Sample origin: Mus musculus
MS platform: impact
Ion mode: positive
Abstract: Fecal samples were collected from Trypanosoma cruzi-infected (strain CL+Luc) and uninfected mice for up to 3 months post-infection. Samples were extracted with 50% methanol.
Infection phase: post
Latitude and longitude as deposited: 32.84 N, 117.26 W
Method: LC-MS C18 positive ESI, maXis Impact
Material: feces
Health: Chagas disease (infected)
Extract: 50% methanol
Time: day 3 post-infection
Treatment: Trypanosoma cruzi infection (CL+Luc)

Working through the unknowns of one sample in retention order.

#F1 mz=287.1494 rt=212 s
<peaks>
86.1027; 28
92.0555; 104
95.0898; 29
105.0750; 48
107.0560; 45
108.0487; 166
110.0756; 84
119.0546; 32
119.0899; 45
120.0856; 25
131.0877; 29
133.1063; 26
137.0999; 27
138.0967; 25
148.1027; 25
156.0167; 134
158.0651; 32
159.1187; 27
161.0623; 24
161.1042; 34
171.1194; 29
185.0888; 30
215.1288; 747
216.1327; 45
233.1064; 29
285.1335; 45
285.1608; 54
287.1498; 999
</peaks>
Likely formula C12H24O6 ([M+Na]+, ion C12H24NaO6+). Class: Carboxylic acids and derivatives. A better scan would help confirm this.
Possible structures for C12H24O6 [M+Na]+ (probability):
3-[2-[2-(2-propoxyethoxy)ethoxy]ethoxy]propanoic acid, CCCOCCOCCOCCOCCC(=O)O, p=0.39
other, p=0.61
Fragment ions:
215.1288 C11H19O4+
287.1498 C12H24NaO6+ (precursor)

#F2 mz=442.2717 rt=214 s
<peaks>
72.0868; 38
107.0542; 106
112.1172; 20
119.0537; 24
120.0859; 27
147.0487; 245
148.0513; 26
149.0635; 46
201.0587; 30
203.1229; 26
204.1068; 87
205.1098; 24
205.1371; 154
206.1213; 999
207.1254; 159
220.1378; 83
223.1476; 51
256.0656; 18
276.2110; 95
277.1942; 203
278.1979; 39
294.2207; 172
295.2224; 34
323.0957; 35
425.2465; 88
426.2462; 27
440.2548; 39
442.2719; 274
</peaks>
Ion formula probably C25H36N3O4+. A better scan would help confirm this. Much of the strong signal is not assigned to this ion.

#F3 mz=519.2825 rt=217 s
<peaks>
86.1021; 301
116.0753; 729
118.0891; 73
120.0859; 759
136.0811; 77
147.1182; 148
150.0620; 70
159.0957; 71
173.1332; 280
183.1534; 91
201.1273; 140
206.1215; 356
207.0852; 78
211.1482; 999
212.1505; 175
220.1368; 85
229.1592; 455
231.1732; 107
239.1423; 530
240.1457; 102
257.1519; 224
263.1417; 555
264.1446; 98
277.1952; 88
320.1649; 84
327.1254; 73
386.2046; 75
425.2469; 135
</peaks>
Likely formula C26H38N4O7 ([M+H]+, ion C26H39N4O7+).
Fragment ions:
147.1182 C11H15+
173.1332 C13H17+
211.1482 C16H19+
229.1592 C16H21O+
231.1732 C11H23N2O3+
239.1423 C12H19N2O3+
257.1519 C12H21N2O4+
263.1417 C14H19N2O3+
277.1952 C21H25+
327.1254 C19H19O5+
425.2469 C25H33N2O4+

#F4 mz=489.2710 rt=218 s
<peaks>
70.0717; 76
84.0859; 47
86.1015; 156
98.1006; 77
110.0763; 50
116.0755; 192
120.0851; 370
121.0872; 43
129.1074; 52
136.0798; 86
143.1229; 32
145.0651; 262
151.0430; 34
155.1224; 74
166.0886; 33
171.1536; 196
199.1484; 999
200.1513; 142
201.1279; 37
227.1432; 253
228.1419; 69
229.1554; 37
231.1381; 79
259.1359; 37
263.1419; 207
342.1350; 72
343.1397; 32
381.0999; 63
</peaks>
Ion formula probably C25H37N4O6+.
Fragment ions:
145.0651 C10H9O+
199.1484 C15H19+
263.1419 C14H19N2O3+
342.1350 C19H20NO5+

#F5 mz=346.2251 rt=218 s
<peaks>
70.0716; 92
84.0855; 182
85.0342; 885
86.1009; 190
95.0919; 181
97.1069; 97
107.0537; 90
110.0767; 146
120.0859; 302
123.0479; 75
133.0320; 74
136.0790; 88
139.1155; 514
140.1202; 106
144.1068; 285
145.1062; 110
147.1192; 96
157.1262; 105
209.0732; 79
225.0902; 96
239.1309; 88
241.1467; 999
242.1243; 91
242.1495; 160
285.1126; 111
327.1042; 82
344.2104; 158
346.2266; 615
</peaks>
A weak lead: CAR 10:1;O2, C17H31NO6, [M+H]+. Much of the strong signal is not assigned to this ion.

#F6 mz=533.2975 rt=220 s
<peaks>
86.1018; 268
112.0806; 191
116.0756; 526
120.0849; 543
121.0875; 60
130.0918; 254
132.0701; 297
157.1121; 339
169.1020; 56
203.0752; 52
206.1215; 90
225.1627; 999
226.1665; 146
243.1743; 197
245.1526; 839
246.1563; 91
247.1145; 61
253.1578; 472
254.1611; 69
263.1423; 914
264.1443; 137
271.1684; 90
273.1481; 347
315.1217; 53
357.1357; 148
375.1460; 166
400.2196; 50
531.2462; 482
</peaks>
Ion formula probably C27H41N4O7+.
Fragment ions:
132.0701 C8H8N2+•
169.1020 C13H13+
225.1627 C12H21N2O2+
245.1526 C11H21N2O4+
247.1145 C18H15O+
253.1578 C13H21N2O3+
263.1423 C14H19N2O3+
271.1684 C13H23N2O4+
315.1217 C13H19N2O7+
357.1357 C20H21O6+
375.1460 C20H23O7+

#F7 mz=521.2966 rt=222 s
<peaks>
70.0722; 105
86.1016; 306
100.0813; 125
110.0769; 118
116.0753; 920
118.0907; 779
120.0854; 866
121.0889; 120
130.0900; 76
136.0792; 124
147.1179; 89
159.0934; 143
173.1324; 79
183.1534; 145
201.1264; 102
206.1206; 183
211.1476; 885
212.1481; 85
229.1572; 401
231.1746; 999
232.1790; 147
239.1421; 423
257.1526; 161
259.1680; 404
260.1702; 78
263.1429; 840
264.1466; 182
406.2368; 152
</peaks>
Ion formula probably C26H41N4O7+.

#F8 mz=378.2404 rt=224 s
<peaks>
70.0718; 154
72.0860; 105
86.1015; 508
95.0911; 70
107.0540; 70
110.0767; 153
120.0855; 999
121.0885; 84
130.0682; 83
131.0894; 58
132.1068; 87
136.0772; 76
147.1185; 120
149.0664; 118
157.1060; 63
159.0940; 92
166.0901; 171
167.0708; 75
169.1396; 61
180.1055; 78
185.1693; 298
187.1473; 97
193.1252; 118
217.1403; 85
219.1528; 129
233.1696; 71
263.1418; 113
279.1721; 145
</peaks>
Ion formula probably C20H32N3O4+. Much of the strong signal is not assigned to this ion.

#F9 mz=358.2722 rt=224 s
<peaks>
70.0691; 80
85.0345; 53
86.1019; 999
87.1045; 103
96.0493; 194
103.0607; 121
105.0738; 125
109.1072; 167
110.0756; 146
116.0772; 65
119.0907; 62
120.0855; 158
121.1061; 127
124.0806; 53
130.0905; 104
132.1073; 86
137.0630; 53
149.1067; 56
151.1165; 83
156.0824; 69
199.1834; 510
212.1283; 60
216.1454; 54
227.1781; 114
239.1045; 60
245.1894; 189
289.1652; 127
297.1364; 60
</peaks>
Ion formula probably C18H36N3O4+. Much of the strong signal is not assigned to this ion.

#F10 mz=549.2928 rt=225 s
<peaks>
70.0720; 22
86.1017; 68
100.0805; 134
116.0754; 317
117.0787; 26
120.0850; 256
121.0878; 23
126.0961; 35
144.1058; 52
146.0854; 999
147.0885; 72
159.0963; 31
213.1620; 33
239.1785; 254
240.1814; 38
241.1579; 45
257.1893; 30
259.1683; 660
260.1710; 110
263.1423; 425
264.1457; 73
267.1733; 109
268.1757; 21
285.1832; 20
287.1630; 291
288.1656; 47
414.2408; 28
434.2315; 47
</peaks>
Ion formula probably C27H41N4O8+.
Fragment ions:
146.0854 C9H10N2+•
239.1785 C13H23N2O2+
241.1579 C12H21N2O3+
259.1683 C12H23N2O4+
263.1423 C14H19N2O3+
267.1733 C14H23N2O3+
287.1630 C13H23N2O5+
434.2315 C22H32N3O6+

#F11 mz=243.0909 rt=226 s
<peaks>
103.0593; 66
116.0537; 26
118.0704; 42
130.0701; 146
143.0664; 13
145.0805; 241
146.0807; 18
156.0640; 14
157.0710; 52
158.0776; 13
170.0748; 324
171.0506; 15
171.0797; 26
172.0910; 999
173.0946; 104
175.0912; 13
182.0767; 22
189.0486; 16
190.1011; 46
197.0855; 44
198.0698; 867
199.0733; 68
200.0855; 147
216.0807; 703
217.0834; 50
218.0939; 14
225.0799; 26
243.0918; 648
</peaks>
Neutral losses: HCN to 216.0807, HNCO to 200.0855, CH3NO to 198.0698. Ranked ion formulas (unconfirmed): C11H16ClN2O2+, score 0.61; C10H16N2O3P+, score 0.15. Top candidate: [M+H]+ of C11H15ClN2O2. Assuming C11H16ClN2O2+: assigned ions: 216.0807 C10H15ClNO2+, 200.0855 C10H15ClNO+, 198.0698 C10H13ClNO+, 197.0855 C10H14ClN2+, 172.0910 C9H15ClN+, 170.0748 C9H13ClN+.

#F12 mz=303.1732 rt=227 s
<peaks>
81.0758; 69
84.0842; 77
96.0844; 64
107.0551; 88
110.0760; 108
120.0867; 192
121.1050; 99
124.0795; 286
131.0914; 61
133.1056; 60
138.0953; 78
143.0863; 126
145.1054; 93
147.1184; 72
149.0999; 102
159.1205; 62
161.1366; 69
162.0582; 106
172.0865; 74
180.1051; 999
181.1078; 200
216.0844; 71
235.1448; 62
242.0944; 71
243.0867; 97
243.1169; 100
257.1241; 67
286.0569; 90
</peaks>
Ion formula probably C17H23N2O3+. A better scan would help confirm this. Much of the strong signal is not assigned to this ion.

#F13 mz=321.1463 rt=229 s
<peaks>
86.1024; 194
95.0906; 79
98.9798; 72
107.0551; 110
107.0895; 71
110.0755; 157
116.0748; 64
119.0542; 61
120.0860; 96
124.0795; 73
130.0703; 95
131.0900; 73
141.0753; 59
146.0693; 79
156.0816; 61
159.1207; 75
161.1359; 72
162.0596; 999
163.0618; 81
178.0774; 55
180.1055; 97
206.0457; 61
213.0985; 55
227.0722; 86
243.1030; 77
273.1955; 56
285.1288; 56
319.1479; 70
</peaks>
Ion formula probably C16H21N2O5+. Much of the strong signal is not assigned to this ion.

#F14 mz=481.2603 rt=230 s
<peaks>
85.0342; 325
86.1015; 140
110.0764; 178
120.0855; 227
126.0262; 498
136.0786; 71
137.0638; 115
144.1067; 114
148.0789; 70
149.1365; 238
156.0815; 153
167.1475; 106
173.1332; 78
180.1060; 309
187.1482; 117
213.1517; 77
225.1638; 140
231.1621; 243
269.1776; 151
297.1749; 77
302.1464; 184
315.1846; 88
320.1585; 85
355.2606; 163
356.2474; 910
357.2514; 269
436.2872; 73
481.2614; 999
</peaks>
Likely formula C21H40N2O8S ([M+H]+, ion C21H41N2O8S+). Class: Fatty Acyls. A better scan would help confirm this.
Possible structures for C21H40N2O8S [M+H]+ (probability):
C[N+](C)(C)CC(CC(=O)[O-])OC(=O)CCCCCCCCCCC(=O)NCCS(=O)(=O)O (in silico), p=0.18
other, p=0.82
Fragment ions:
120.0855 C5H14NS+
126.0262 C5H6N2S+•
137.0638 C5H13O2S+
148.0789 C6H14NOS+
156.0815 C11H10N+
173.1332 C13H17+
180.1060 C7H18NO2S+
187.1482 C14H19+
225.1638 C17H21+
231.1621 C12H23O4+
269.1776 C15H25O4+
297.1749 C13H29O5S+
355.2606 C19H35N2O4+
356.2474 C19H34NO5+

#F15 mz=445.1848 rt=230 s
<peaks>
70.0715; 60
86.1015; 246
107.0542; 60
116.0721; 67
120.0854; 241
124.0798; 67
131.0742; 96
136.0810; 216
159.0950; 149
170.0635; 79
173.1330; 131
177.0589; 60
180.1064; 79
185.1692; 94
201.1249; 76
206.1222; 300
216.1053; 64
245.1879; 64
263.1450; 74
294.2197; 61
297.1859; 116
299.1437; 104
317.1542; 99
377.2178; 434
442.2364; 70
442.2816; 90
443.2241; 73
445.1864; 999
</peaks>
Small ions: 116.0721 C5H10NO2+.

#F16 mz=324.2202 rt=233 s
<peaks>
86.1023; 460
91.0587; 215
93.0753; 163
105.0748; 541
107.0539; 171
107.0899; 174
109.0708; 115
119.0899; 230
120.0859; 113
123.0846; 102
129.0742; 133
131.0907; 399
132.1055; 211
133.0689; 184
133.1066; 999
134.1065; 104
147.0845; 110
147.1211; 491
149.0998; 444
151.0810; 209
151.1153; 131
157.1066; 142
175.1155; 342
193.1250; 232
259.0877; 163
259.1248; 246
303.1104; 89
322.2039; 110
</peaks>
Ion formula probably C18H30NO4+. Much of the strong signal is not assigned to this ion.

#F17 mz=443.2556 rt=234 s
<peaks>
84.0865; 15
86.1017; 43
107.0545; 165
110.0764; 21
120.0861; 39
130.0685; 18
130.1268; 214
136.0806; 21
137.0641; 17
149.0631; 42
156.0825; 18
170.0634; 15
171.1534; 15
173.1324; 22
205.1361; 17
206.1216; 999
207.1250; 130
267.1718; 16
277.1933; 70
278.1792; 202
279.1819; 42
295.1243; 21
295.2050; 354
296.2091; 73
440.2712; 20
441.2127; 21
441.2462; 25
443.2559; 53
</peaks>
Ion formula probably C25H35N2O5+. A better scan would help confirm this. Much of the strong signal is not assigned to this ion.

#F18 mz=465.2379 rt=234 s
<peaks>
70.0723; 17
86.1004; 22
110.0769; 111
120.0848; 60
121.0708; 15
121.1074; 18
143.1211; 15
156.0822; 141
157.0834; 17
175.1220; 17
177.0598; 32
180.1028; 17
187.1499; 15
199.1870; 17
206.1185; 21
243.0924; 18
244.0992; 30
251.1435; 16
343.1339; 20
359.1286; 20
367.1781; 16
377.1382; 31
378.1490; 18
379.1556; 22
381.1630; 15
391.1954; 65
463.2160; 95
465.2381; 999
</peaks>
Ion formula probably C25H34N2NaO5+. Another ion of the same compound would help confirm this.

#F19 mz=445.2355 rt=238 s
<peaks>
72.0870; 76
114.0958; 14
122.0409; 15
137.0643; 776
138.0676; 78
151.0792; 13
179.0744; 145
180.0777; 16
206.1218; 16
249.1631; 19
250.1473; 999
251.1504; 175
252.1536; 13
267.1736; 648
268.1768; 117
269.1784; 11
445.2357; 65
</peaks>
[M+H]+ of C24H32N2O6; best candidate, uncertain: JBIR-94, COc1cc(CCC(=O)NCCCCNC(=O)CCc2ccc(O)c(OC)c2)ccc1O. Class: Phenols.
Possible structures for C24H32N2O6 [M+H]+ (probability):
JBIR-94, COc1cc(CCC(=O)NCCCCNC(=O)CCc2ccc(O)c(OC)c2)ccc1O, p=0.67
other, p=0.33
Fragment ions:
179.0744 C13H9N+•
267.1736 C14H23N2O3+
445.2357 C24H33N2O6+ (precursor)
